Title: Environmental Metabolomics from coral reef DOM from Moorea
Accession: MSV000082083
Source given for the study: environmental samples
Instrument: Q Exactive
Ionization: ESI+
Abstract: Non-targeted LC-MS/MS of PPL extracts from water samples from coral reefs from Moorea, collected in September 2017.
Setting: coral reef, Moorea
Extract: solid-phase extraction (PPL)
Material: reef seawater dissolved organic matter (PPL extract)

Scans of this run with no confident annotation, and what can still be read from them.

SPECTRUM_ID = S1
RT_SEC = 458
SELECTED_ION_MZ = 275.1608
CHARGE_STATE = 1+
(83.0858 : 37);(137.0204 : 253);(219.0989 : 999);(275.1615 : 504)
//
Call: Tentative composition C15H24NaO3+.
Annotated peaks: 137.0204 C5H6NaO3+; 219.0989 C11H16NaO3+ loss of C4H8; 275.1615 precursor

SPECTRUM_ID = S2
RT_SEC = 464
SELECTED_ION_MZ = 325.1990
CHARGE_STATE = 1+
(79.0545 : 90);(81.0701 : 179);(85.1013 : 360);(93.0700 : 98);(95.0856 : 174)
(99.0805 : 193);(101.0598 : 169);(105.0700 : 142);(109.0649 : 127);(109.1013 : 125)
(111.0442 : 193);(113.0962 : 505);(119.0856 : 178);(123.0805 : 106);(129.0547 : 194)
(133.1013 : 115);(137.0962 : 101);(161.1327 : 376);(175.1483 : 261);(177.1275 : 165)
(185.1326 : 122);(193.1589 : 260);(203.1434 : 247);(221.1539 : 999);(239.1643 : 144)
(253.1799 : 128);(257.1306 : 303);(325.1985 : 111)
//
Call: Likely formula C16H30O5 ([M+Na]+, ion C16H30NaO5+). Another ion of the same compound would help confirm this.
Annotated peaks: 79.0545 C6H7+; 81.0701 C6H9+; 85.1013 C6H13+; 93.0700 C7H9+; 95.0856 C7H11+; 99.0805 C6H11O+; 101.0598 C5H9O2+; 105.0700 C8H9+; 109.0649 C7H9O+; 109.1013 C8H13+; 111.0442 C6H7O2+; 113.0962 C7H13O+; 119.0856 C9H11+; 123.0805 C8H11O+; 129.0547 C6H9O3+; 133.1013 C10H13+; 137.0962 C9H13O+; 161.1327 C12H17+; 175.1483 C13H19+; 177.1275 C12H17O+; 185.1326 C14H17+; 193.1589 C13H21O+; 203.1434 C14H19O+; 221.1539 C14H21O2+; 239.1643 C14H23O3+ loss of C2H7NaO2; 253.1799 C15H25O3+ loss of CH5NaO2; 325.1985 precursor

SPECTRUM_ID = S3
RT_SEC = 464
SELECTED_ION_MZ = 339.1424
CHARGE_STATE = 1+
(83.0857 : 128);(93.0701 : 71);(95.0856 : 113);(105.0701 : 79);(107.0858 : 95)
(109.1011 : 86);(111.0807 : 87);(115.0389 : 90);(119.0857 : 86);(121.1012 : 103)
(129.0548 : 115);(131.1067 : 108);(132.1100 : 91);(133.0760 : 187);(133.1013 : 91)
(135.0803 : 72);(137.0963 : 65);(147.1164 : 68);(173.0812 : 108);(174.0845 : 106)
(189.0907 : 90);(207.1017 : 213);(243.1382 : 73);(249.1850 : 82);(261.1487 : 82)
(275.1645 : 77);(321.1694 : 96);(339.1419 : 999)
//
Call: Likely formula C15H24O7 ([M+Na]+, ion C15H24NaO7+). Another ion of the same compound would help confirm this.
Annotated peaks: 83.0857 C6H11+; 93.0701 C7H9+; 95.0856 C7H11+; 105.0701 C8H9+; 107.0858 C8H11+; 109.1011 C8H13+; 111.0807 C7H11O+; 115.0389 C5H7O3+; 119.0857 C9H11+; 121.1012 C9H13+; 129.0548 C6H9O3+; 131.1067 C7H15O2+; 133.1013 C10H13+; 135.0803 C9H11O+; 137.0963 C9H13O+; 147.1164 C11H15+; 173.0812 C8H13O4+; 189.0907 C12H13O2+; 207.1017 C12H15O3+; 339.1419 precursor

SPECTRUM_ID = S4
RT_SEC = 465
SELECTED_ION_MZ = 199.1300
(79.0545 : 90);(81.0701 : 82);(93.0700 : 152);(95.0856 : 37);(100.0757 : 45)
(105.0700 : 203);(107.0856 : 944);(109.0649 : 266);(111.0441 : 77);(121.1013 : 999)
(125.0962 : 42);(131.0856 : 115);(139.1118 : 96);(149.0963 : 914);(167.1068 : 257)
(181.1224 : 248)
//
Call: Formula: undetermined. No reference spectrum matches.

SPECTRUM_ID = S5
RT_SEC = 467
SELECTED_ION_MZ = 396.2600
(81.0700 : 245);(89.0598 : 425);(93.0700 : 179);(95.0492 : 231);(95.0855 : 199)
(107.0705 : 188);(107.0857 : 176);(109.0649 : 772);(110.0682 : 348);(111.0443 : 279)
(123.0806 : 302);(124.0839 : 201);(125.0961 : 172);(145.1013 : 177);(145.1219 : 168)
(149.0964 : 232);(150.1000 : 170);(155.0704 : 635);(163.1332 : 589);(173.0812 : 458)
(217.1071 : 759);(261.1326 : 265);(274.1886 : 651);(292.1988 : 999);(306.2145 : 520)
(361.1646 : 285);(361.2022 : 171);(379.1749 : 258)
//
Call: Likely formula C18H34O8 ([M+NH4]+, ion C18H38NO8+). This scan alone may not settle the call.
Annotated peaks: 81.0700 C6H9+; 89.0598 C4H9O2+; 93.0700 C7H9+; 95.0492 C6H7O+; 95.0855 C7H11+; 107.0705 C4H11O3+; 107.0857 C8H11+; 109.0649 C7H9O+; 111.0443 C6H7O2+; 123.0806 C8H11O+; 125.0961 C8H13O+; 145.1013 C11H13+; 145.1219 C8H17O2+; 149.0964 C10H13O+; 155.0704 C8H11O3+; 163.1332 C8H19O3+; 173.0812 C8H13O4+; 217.1071 C10H17O5+
Ranked candidates for C18H34O8 [M+NH4]+: 18% CCCCOCCOCCOC(=O)CCCCC(=O)OCCOCCO (in silico); 82% not listed

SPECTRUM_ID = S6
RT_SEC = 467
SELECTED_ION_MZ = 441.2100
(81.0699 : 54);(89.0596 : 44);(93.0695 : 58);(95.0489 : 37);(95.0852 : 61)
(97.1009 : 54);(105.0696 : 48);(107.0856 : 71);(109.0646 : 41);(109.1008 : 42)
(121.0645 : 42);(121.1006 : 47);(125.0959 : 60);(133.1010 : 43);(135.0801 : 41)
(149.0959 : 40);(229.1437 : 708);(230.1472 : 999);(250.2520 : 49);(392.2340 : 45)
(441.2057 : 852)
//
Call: Fragments with one fitting formula: 125.0959 C8H13O+, 107.0856 C8H11+, 97.1009 C7H13+, 95.0852 C7H11+, 93.0695 C7H9+, 81.0699 C6H9+. Formula: undetermined. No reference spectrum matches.

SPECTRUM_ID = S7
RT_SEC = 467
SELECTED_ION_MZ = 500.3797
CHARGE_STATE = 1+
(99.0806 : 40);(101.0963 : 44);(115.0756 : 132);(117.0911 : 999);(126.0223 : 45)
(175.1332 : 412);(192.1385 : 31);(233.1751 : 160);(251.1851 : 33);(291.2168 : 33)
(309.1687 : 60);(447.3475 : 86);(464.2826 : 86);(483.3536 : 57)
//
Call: Likely PPG (8), CC(O)COC(C)COC(C)COC(C)COC(C)COC(C)COC(C)COC(C)CO or a close isomer (C24H50O9, [M+NH4]+). Likely class: Organooxygen compounds.
Annotated peaks: 99.0806 C6H11O+; 101.0963 C6H13O+; 115.0756 C6H11O2+; 117.0911 C6H13O2+; 175.1332 C9H19O3+; 233.1751 C12H25O4+; 483.3536 C24H51O9+ loss of NH3
Ranked candidates for C24H50O9 [M+NH4]+: 21% PPG (8), CC(O)COC(C)COC(C)COC(C)COC(C)COC(C)COC(C)COC(C)CO; 79% not listed

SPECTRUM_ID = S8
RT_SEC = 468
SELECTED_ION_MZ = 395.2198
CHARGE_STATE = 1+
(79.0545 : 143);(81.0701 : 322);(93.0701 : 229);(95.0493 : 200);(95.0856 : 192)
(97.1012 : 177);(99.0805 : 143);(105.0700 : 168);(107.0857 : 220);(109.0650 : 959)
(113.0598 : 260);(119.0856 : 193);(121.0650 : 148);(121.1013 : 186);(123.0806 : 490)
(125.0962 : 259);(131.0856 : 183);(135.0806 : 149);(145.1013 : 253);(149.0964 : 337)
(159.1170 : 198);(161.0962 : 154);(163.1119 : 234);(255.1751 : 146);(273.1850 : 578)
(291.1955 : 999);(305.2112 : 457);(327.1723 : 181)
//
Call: Tentative composition C19H36ClO6+. Another ion of the same compound would help confirm this.
Annotated peaks: 79.0545 C6H7+; 81.0701 C6H9+; 93.0701 C7H9+; 95.0493 C6H7O+; 95.0856 C7H11+; 97.1012 C7H13+; 99.0805 C6H11O+; 105.0700 C8H9+; 107.0857 C8H11+; 109.0650 C7H9O+; 113.0598 C6H9O2+; 119.0856 C9H11+; 121.0650 C8H9O+; 121.1013 C9H13+; 123.0806 C8H11O+; 125.0962 C8H13O+; 131.0856 C10H11+; 135.0806 C9H11O+; 145.1013 C11H13+; 149.0964 C10H13O+; 159.1170 C12H15+; 161.0962 C11H13O+; 163.1119 C11H15O+; 273.1850 C18H25O2+; 291.1955 C18H27O3+; 305.2112 C19H29O3+ loss of H7ClO3; 327.1723 C18H28ClO3+ loss of CH8O3

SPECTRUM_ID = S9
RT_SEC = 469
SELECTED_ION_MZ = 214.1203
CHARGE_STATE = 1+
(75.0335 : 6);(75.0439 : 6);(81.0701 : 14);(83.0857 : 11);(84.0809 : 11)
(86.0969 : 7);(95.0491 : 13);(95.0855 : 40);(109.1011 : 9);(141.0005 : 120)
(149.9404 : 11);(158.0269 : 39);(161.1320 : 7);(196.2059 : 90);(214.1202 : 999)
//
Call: The ion is C12H17NNaO+. Another ion of the same compound would help confirm this.

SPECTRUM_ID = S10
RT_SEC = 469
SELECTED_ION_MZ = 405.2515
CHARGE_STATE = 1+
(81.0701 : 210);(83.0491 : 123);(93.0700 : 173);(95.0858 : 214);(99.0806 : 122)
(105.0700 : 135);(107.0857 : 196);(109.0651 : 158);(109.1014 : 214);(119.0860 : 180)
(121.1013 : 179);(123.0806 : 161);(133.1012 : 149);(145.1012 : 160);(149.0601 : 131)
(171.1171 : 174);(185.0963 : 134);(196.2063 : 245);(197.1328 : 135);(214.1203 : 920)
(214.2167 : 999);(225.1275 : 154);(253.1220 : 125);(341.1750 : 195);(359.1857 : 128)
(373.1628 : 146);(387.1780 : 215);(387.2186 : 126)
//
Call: Tentative composition C24H34N2NaO2+.
Annotated peaks: 81.0701 C6H9+; 83.0491 C5H7O+; 93.0700 C7H9+; 95.0858 C7H11+; 99.0806 C6H11O+; 105.0700 C8H9+; 107.0857 C8H11+; 109.0651 C7H9O+; 109.1014 C8H13+; 119.0860 C9H11+; 121.1013 C9H13+; 123.0806 C8H11O+; 133.1012 C10H13+; 145.1012 C11H13+; 149.0601 C9H9O2+; 171.1171 C13H15+; 185.0963 C13H13O+; 196.2063 C13H26N+; 197.1328 C15H17+; 214.1203 C12H17NNaO+; 214.2167 C13H28NO+; 225.1275 C16H17O+; 253.1220 C17H17O2+

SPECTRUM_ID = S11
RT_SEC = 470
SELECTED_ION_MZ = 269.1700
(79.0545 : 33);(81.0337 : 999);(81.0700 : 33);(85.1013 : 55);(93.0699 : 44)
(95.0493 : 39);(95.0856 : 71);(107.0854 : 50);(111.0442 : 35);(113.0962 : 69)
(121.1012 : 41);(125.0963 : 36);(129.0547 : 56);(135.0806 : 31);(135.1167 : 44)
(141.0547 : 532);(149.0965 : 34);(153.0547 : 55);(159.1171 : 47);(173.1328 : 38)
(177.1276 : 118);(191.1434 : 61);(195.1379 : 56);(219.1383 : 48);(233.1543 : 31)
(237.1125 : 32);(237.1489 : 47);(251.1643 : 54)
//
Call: Fragments with one fitting formula: 113.0962 C7H13O+, 95.0856 C7H11+, 85.1013 C6H13+, 81.0337 C5H5O+. Formula: undetermined. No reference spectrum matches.

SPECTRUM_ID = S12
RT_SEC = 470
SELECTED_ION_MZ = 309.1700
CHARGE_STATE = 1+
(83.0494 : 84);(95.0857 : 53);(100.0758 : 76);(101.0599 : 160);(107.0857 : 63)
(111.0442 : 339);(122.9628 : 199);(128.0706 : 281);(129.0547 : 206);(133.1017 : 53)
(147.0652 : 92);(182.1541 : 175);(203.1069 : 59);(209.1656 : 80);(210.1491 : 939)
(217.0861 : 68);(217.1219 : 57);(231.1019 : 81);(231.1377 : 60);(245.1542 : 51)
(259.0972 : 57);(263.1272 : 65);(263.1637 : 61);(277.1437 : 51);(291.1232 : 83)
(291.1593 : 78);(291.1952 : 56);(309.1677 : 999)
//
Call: Fragments with one fitting formula: 147.0652 C6H11O4+, 133.1017 C10H13+, 129.0547 C6H9O3+, 128.0706 C6H10NO2+, 111.0442 C6H7O2+, 107.0857 C8H11+, 101.0599 C5H9O2+, 100.0758 C5H10NO+, 95.0857 C7H11+, 83.0494 C5H7O+. Formula: undetermined. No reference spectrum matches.

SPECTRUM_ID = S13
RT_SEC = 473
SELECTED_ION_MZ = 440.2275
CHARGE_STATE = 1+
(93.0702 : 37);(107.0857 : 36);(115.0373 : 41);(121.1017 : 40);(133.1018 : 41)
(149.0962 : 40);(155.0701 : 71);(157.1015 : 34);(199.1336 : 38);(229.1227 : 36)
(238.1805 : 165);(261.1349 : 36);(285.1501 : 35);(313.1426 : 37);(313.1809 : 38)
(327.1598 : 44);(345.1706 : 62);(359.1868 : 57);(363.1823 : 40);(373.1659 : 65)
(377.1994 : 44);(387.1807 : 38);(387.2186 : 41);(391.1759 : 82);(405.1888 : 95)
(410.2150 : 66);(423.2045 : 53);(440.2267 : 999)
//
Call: The ion is C22H34NO8+. This scan alone may not settle the call.
Annotated peaks: 93.0702 C7H9+; 107.0857 C8H11+; 121.1017 C9H13+; 133.1018 C10H13+; 149.0962 C10H13O+; 155.0701 C8H11O3+; 157.1015 C12H13+; 199.1336 C11H19O3+; 229.1227 C15H17O2+; 238.1805 C14H24NO2+; 313.1809 C20H25O3+; 327.1598 C20H23O4+; 345.1706 C20H25O5+ loss of C2H9NO3; 359.1868 C21H27O5+ loss of CH7NO3; 373.1659 C21H25O6+ loss of CH9NO2; 387.1807 C22H27O6+ loss of 2 H2O + NH3; 391.1759 C21H27O7+ loss of CH7NO; 440.2267 precursor

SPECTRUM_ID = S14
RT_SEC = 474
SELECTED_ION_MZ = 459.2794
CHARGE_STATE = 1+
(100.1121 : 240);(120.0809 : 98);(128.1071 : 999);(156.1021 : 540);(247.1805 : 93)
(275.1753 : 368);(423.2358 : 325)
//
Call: Fragments with one fitting formula: 156.1021 C8H14NO2+, 128.1071 C7H14NO+, 120.0809 C8H10N+, 100.1121 C6H14N+. Formula candidates: C25H39N4O2S+, score 0.10. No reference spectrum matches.

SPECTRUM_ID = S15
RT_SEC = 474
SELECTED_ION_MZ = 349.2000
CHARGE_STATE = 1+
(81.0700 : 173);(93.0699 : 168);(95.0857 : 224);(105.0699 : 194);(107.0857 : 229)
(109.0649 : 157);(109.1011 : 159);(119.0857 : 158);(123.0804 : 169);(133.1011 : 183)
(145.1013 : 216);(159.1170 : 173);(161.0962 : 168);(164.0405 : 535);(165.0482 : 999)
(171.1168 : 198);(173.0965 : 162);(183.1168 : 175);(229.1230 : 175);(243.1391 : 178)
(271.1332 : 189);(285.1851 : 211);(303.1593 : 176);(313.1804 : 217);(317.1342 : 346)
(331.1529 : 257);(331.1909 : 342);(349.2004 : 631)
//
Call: Tentative composition C20H29O5+.
Annotated peaks: 81.0700 C6H9+; 93.0699 C7H9+; 95.0857 C7H11+; 105.0699 C8H9+; 107.0857 C8H11+; 109.0649 C7H9O+; 109.1011 C8H13+; 119.0857 C9H11+; 123.0804 C8H11O+; 133.1011 C10H13+; 145.1013 C11H13+; 159.1170 C12H15+; 161.0962 C11H13O+; 171.1168 C13H15+; 173.0965 C12H13O+; 183.1168 C14H15+; 229.1230 C15H17O2+; 243.1391 C16H19O2+; 271.1332 C17H19O3+ loss of C3H10O2; 285.1851 C19H25O2+ loss of CH2O2 + H2O; 303.1593 C18H23O4+ loss of C2H6O; 313.1804 C20H25O3+ loss of 2 H2O; 331.1909 C20H27O4+ loss of H2O; 349.2004 precursor
